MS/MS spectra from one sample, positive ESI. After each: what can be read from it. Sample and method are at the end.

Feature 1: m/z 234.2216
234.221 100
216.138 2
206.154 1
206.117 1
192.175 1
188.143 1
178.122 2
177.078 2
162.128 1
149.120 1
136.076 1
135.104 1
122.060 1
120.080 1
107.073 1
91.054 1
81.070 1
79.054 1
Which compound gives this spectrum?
Neutral losses: C3H6 to 192.175. Small ions: 162.128 C11H16N+, 120.080 C8H10N+, 91.054 C7H7+, 81.070 C6H9+, 79.054 C6H7+. Retention 8.5 min.

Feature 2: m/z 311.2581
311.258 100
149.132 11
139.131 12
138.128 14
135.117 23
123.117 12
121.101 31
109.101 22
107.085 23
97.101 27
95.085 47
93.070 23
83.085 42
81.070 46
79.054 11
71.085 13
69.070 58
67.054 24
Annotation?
Fragment formulas: 95.085 C7H11+, 83.085 C6H11+, 81.070 C6H9+, 69.070 C5H9+. C19H35O3+; most likely C19H36O4 as [M+H-H2O]+. No structure assigned. Likely class: Glycerolipids. Retention 10.0 min.

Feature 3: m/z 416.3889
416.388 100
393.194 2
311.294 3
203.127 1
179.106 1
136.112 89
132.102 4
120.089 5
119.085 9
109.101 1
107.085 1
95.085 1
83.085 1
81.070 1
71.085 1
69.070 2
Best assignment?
C28H50NO+; most likely C28H49NO as [M+H]+. No structure assigned. Likely class: Benzene and substituted derivatives. Retention 9.4 min.
Structure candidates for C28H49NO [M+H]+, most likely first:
CCCCCCCCCCCCCCCCCCC(=O)Nc1ccc(CCC)cc1 (in silico) 14%
none of these 86%

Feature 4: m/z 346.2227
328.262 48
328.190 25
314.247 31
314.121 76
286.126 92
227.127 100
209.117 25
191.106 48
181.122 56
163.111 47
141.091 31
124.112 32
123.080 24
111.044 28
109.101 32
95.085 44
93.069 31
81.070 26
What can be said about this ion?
Small ions: 141.091 C8H13O2+, 124.112 C8H14N+, 109.101 C8H13+, 95.085 C7H11+, 93.069 C7H9+. Retention 8.0 min.

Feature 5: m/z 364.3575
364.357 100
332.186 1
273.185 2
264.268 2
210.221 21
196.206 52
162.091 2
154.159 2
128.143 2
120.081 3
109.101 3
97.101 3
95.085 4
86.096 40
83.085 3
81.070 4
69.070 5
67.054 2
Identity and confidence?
Peaks explained: 196.206 C13H26N+, 86.096 C5H12N+. Tentative composition C24H46NO+. Retention 8.9 min.

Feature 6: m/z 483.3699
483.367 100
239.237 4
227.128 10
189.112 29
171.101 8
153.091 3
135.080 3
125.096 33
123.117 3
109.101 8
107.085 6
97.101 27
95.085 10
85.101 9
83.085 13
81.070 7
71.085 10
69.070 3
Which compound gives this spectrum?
Small ions: 125.096 C8H13O+, 97.101 C7H13+, 95.085 C7H11+, 83.085 C6H11+, 71.085 C5H11+. Retention 10.2 min.

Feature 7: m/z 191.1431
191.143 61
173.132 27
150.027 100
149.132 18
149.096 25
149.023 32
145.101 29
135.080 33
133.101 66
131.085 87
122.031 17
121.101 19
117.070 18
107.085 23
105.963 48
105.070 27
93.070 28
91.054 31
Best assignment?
Neutral losses: H2O to 173.132, C3H6 to 149.096, C2H6O to 145.101, C4H8 to 135.080. Assigned ions: 135.080 C9H11O+, 133.101 C10H13+, 131.085 C10H11+, 91.054 C7H7+. The ion is C13H19O+. Retention 8.6 min.

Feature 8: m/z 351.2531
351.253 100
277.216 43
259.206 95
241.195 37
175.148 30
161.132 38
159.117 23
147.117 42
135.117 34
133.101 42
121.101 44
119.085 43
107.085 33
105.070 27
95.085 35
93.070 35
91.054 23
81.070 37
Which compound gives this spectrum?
Tentatively the lipid MG 18:4 (C21H34O4, [M+H]+). Retention 8.1 min.

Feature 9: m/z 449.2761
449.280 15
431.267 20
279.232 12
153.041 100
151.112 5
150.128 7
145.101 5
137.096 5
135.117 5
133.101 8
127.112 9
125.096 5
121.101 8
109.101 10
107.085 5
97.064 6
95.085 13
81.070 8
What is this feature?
Main product ions: 279.232 C18H31O2+, 153.041 C5H5N4O2+, 127.112 C8H15O+, 121.101 C9H13+, 109.101 C8H13+, 95.085 C7H11+. Tentative composition C23H37N4O5+. Retention 8.6 min.

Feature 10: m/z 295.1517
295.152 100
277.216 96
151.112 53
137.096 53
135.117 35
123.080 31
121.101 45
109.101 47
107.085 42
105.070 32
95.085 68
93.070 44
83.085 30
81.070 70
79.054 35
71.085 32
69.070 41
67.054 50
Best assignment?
Fragment formulas: 151.112 C10H15O+, 137.096 C9H13O+, 109.101 C8H13+, 95.085 C7H11+, 81.070 C6H9+, 67.054 C5H7+. Tentative composition C14H24NaO5+. Retention 8.8 min.

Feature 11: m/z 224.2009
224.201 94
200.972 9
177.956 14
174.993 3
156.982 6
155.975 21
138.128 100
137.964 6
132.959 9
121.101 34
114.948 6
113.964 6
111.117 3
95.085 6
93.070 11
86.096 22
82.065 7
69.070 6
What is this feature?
Peaks explained: 138.128 C9H16N+, 121.101 C9H13+. C14H26NO+; most likely C14H25NO as [M+H]+. No structure assigned. Retention 10.2 min.

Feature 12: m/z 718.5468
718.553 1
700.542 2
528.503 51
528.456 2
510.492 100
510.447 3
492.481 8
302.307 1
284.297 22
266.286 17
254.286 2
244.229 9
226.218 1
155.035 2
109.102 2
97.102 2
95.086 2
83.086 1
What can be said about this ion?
Tentative composition C39H76NO10+. A better scan would help confirm this. Retention 9.7 min.

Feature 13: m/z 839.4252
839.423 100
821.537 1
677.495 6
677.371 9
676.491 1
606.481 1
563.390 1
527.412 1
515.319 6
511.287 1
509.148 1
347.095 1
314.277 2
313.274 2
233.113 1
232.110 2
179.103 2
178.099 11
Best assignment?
Neutral losses: C6H10O5 to 677.371, C12H20O10 to 515.319. Retention 9.4 min.

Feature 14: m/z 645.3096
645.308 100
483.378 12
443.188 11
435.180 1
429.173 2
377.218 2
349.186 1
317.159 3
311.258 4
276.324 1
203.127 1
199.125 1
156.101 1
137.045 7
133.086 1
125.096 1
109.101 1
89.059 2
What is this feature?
Small ions: 156.101 C8H14NO2+, 137.045 C5H5N4O+, 133.086 C6H13O3+, 109.101 C8H13+, 89.059 C4H9O2+. Retention 8.4 min.

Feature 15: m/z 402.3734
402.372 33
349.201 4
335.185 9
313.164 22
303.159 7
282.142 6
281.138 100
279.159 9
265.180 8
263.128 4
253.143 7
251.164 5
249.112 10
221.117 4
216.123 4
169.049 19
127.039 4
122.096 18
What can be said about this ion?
Small ions: 169.049 C8H9O4+, 122.096 C8H12N+. Retention 9.3 min.

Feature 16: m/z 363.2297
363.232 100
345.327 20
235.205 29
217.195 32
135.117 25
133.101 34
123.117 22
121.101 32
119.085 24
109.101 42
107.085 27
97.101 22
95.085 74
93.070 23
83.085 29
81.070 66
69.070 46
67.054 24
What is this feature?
Small ions: 133.101 C10H13+, 109.101 C8H13+, 95.085 C7H11+, 81.070 C6H9+, 69.070 C5H9+. Ranked ion formulas (unconfirmed): C18H36O5P+ (score 0.36, explains 92%). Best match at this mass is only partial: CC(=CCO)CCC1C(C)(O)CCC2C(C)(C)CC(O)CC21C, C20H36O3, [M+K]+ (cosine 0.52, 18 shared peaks). Retention 8.6 min.

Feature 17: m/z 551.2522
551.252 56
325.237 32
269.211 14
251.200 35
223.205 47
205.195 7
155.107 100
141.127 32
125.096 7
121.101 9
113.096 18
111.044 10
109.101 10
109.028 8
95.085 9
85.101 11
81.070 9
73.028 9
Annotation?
Small ions: 155.107 C9H15O2+, 141.127 C9H17O+, 113.096 C7H13O+, 109.101 C8H13+, 85.101 C6H13+. Ranked ion formulas (unconfirmed): C25H43O11S+ (score 0.13, explains 100%). Retention 9.0 min.

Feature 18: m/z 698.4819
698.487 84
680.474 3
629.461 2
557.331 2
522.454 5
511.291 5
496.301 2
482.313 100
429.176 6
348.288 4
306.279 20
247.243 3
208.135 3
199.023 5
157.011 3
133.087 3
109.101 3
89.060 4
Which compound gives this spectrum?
Tentative composition C36H69NNaO10+. This ion alone may not settle the call. Retention 10.0 min.

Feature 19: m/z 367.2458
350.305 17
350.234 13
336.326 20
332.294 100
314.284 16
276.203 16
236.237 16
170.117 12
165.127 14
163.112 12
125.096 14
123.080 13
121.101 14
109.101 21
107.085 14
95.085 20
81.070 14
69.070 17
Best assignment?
The ion is C19H36NaO5+. Likely class: Fatty Acyls. This ion alone may not settle the call. Retention 8.5 min.

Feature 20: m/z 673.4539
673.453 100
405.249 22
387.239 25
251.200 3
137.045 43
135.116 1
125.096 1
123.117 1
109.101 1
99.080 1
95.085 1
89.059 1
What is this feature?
Small ions: 137.045 C5H5N4O+. Ranked ion formulas (unconfirmed): C37H61N4O7+ (score 0.35, explains 100%). Retention 8.2 min.

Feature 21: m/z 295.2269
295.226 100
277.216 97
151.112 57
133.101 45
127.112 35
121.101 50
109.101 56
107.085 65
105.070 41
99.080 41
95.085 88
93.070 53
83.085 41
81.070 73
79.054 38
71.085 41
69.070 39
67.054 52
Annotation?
Neutral losses: H2O to 277.216. Main product ions: 277.216 C18H29O2+, 107.085 C8H11+, 95.085 C7H11+, 81.070 C6H9+. C18H31O3+; most likely C18H30O3 as [M+H]+. No structure assigned. Likely class: Fatty Acyls. Retention 8.3 min.

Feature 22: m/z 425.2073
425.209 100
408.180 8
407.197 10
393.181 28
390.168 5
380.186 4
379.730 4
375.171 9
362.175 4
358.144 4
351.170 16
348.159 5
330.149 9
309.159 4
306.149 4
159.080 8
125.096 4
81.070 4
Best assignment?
Neutral losses: NH3 to 408.180, CH4O to 393.181, H2O + NH3 to 390.168. Small ions: 125.096 C8H13O+, 81.070 C6H9+. Retention 8.1 min.

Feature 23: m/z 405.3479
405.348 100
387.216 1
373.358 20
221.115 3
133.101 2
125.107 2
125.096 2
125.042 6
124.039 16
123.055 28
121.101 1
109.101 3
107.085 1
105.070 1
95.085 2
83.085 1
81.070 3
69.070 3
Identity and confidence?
Small ions: 124.039 C6H6NO2+, 123.055 C6H7N2O+, 109.101 C8H13+, 81.070 C6H9+, 69.070 C5H9+. Retention 9.3 min.

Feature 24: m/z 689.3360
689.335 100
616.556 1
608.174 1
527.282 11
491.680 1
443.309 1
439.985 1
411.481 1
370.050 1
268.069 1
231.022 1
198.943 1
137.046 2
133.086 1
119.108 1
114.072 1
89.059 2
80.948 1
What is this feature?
Neutral losses: C6H10O5 to 527.282. Small ions: 137.046 C5H5N4O+, 89.059 C4H9O2+. Retention 7.9 min.

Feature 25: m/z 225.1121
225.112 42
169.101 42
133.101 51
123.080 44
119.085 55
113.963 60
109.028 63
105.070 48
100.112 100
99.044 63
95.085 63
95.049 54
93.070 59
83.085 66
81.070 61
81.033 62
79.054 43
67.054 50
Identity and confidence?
Neutral losses: C5H8O4 to 93.070, C6H10O4 to 79.054. Assigned ions: 109.028 C6H5O2+, 99.044 C5H7O2+, 95.085 C7H11+, 83.085 C6H11+. The ion is C12H17O4+. Retention 8.9 min.

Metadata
Mass spectrometer: Orbitrap Fusion Lumos
Preparation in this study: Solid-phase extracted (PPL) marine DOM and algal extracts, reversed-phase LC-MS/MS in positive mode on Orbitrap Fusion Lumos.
Sample metadata: material: algal extract; method: positive mode, MS2, Orbitrap Fusion Lumos
Dataset: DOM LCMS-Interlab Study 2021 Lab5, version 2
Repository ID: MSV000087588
